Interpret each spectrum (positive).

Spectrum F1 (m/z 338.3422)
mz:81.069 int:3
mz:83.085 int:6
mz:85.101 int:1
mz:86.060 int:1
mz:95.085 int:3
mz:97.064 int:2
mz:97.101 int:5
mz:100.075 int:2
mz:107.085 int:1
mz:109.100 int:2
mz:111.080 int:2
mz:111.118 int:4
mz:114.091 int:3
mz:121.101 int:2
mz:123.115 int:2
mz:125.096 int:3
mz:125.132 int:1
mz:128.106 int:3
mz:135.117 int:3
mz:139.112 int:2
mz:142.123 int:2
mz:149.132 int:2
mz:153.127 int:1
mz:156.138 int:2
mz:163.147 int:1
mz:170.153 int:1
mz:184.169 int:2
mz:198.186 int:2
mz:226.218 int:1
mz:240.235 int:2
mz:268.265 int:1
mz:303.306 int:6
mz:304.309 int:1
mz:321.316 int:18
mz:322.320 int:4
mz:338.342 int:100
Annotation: Tentatively the lipid FA 22:1 amide (C22H43NO, [M+H]+). Eluted at 496 s.
Peaks:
  81.069 = C6H9+
  83.085 = C6H11+
  85.101 = C6H13+
  86.060 = C4H8NO+
  95.085 = C7H11+
  97.064 = C6H9O+
  97.101 = C7H13+
  100.075 = C5H10NO+
  107.085 = C8H11+
  111.080 = C7H11O+
  111.118 = C8H15+
  114.091 = C6H12NO+
  121.101 = C9H13+
  125.096 = C8H13O+
  125.132 = C9H17+
  135.117 = C10H15+
  139.112 = C9H15O+
  142.123 = C8H16NO+
  149.132 = C11H17+
  153.127 = C10H17O+
  156.138 = C9H18NO+
  163.147 = C12H19+
  184.169 = C11H22NO+
  198.186 = C12H24NO+
  321.316 = C22H41O+
  338.342 = C22H44NO+ precursor

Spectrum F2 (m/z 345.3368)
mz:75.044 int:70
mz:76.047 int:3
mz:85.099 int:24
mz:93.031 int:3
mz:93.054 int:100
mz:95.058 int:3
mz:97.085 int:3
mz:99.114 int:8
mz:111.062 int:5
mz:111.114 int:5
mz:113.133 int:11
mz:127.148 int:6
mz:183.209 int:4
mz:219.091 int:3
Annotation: Likely the lipid MG O-18:0 (C21H44O3, [M+H]+). This scan alone may not settle the call. Eluted at 483 s.
Peaks:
  75.044 = C3H7O2+
  93.054 = C3H9O3+
  113.133 = C8H17+
  127.148 = C9H19+

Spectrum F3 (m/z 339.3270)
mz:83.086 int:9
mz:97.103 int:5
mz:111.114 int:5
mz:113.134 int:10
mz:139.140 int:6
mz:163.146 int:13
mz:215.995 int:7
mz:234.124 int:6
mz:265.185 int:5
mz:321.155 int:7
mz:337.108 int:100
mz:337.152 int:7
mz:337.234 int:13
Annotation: Ion formula probably C22H43O2+. This scan alone may not settle the call. Much of the strong signal is not assigned to this ion. Eluted at 479 s.

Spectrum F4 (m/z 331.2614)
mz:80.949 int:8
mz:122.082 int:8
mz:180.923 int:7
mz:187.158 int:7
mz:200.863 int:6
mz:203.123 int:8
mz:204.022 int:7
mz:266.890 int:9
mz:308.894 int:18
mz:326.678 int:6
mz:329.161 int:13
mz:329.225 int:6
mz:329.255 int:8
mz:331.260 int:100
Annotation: Composition C20H36NaO2+; not identified further. This ion alone may not settle the call. Eluted at 497 s.

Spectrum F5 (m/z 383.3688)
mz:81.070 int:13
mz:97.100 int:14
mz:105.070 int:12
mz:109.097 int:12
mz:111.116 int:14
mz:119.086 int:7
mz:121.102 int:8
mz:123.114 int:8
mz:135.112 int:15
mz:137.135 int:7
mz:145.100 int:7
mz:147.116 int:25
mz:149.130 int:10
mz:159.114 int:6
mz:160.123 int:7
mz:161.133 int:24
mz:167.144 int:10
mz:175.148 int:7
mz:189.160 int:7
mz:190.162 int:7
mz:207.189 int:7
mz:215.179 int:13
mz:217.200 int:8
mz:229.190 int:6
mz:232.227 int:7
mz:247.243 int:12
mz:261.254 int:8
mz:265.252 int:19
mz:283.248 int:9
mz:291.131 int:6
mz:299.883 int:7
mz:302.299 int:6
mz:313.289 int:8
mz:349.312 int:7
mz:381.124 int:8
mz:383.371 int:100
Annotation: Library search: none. Formula: undetermined. Low-mass fragments fit 161.133 C12H17+, 145.100 C11H13+, 135.112 C5H15N2O2+, 121.102 C9H13+, 105.070 C8H9+, 97.100 C7H13+, 81.070 C6H9+. Eluted at 476 s.

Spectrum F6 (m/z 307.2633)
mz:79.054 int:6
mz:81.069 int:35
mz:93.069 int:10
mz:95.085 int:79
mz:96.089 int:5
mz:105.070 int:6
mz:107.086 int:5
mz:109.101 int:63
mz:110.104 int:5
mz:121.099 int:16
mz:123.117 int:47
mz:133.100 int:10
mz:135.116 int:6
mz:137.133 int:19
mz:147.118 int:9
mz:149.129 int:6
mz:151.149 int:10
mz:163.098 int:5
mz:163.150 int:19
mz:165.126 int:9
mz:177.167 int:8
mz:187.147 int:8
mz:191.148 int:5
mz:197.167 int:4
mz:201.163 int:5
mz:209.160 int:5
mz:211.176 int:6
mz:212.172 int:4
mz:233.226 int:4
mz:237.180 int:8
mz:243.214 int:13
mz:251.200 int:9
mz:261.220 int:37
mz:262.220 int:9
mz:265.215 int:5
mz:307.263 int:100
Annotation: Ion C20H35O2+, likely [M+H]+ of C20H34O2; structure open. Eluted at 476 s.
Peaks:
  79.054 = C6H7+
  81.069 = C6H9+
  93.069 = C7H9+
  95.085 = C7H11+
  105.070 = C8H9+
  107.086 = C8H11+
  109.101 = C8H13+
  123.117 = C9H15+
  135.116 = C10H15+
  137.133 = C10H17+
  151.149 = C11H19+
  165.126 = C11H17O+
  233.226 = C17H29+
  251.200 = C16H27O2+
  261.220 = C18H29O+
  265.215 = C17H29O2+
  307.263 = C20H35O2+ precursor

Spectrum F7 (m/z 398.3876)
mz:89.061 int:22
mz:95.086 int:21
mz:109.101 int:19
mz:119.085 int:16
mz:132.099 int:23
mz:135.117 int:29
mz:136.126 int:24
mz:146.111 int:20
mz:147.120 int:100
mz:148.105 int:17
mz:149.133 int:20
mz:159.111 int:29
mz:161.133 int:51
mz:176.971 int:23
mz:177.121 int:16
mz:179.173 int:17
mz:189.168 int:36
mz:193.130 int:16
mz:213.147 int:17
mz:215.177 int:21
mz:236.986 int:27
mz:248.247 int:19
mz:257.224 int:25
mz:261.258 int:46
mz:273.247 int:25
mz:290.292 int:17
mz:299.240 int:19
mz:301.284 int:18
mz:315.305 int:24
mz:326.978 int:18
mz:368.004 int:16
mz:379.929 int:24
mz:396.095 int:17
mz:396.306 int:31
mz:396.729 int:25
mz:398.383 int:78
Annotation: Ion formula probably C29H49+. What was isolated is the M+1 isotope of that ion. Eluted at 491 s.

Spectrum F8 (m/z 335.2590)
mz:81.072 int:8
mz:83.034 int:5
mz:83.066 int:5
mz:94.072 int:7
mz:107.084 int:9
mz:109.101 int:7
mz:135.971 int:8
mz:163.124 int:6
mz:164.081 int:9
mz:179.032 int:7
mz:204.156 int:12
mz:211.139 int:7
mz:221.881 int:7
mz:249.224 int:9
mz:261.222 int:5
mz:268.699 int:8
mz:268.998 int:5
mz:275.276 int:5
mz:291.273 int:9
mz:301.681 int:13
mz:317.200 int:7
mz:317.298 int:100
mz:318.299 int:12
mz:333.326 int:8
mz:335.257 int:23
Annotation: Ion formula probably C21H35O3+. This scan alone may not settle the call. Eluted at 485 s.

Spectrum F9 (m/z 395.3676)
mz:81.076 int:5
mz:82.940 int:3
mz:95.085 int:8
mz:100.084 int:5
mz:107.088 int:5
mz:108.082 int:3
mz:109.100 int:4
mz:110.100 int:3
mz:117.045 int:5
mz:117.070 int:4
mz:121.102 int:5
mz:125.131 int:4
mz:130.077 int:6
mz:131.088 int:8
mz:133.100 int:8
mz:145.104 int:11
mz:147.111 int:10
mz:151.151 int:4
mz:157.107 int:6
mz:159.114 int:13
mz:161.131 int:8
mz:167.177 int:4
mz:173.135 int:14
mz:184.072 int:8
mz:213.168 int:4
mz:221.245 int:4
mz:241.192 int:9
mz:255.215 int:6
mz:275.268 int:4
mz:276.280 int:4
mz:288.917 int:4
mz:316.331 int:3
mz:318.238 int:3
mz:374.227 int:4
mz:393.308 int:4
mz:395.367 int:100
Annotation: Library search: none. Formula: undetermined. Low-mass fragments fit 117.070 C9H9+, 117.045 C7H5N2+, 95.085 C7H11+. Eluted at 497 s.

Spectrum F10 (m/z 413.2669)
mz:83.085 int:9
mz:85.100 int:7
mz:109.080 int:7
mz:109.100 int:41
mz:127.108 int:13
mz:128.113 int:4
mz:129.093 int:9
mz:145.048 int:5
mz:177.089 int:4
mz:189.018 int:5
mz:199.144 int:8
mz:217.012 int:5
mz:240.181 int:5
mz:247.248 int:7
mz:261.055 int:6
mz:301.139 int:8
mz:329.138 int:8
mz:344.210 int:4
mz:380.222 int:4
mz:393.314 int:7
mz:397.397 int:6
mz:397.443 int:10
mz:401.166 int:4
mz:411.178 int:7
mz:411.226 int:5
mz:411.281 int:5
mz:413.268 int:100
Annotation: Ion formula probably C24H38NaO4+. Eluted at 493 s.

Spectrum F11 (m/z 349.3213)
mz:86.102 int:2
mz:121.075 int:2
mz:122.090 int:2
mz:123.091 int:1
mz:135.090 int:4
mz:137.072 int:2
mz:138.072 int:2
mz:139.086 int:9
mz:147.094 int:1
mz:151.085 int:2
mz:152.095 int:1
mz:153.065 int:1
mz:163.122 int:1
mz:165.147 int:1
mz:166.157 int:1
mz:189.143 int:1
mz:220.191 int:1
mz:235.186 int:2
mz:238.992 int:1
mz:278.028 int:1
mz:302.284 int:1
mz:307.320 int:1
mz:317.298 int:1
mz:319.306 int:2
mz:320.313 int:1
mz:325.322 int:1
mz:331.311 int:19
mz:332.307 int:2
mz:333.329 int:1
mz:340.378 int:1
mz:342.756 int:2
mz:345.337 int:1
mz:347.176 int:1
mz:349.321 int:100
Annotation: Ion formula probably C22H41N2O+. Eluted at 484 s.
Peaks:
  121.075 = C7H9N2+
  139.086 = C7H11N2O+
  331.311 = C22H39N2+
  349.321 = C22H41N2O+ precursor

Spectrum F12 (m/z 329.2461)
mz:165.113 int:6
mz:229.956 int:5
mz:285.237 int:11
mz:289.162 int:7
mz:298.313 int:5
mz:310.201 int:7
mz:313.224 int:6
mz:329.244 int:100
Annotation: Composition C20H34NaO2+; not identified further. This ion alone may not settle the call. Eluted at 477 s.

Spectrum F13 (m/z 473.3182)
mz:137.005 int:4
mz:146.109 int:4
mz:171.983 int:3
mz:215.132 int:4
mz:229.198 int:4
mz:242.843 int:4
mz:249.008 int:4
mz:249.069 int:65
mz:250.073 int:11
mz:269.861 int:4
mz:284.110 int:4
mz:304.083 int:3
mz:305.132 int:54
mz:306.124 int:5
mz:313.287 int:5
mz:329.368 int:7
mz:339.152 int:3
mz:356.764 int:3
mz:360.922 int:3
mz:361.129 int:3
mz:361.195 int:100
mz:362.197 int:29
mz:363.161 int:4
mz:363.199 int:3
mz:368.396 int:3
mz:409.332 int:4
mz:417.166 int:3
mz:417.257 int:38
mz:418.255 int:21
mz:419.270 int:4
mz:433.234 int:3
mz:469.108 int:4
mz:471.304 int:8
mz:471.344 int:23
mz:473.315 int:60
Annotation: Ion formula probably C29H46O3P+. This scan alone may not settle the call. Eluted at 494 s.

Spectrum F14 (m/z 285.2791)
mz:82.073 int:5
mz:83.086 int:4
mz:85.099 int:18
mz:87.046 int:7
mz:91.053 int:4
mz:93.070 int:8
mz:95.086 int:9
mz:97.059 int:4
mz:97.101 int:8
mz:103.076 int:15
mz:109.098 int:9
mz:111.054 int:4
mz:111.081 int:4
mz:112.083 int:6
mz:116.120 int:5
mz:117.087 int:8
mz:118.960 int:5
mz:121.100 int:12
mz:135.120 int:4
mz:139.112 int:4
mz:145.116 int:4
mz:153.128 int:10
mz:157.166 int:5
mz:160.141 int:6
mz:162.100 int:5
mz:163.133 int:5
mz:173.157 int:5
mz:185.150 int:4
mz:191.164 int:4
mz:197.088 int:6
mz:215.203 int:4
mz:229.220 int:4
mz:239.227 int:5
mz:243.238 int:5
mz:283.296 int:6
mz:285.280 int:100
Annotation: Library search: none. Formula: undetermined. Low-mass fragments fit 97.101 C7H13+, 83.086 C6H11+. Eluted at 483 s.

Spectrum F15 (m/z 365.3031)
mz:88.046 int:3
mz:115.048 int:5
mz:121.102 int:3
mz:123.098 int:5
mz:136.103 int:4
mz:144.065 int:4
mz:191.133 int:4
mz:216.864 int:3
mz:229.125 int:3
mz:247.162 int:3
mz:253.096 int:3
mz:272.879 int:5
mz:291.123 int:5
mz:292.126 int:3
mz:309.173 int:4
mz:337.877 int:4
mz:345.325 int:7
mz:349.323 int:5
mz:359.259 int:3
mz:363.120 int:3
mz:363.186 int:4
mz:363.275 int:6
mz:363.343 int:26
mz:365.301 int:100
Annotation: Ion formula probably C21H42NaO3+. This ion alone may not settle the call. Eluted at 481 s.

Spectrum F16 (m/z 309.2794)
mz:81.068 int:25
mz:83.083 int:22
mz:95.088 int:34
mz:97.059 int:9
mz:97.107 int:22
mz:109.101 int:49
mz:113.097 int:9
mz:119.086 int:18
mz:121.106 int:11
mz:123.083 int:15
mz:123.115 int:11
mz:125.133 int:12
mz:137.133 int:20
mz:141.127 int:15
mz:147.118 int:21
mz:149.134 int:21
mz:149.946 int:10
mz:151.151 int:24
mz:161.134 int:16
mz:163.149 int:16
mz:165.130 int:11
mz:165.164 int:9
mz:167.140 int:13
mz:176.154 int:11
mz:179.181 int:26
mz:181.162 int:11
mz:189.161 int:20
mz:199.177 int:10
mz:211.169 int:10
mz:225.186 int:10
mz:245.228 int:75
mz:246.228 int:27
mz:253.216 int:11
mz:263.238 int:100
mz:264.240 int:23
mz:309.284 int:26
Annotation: Composition C20H37O2+; not identified further. Eluted at 497 s.

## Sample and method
Organism or sample type: Homo sapiens
MS platform: impact
Sample: time: day 12; method: C18 reverse phase, ESI positive, Maxis Impact HD; material: feces; extract: ethanol-water (9:1); clinical group: healthy
Title: Malawi Legume Study
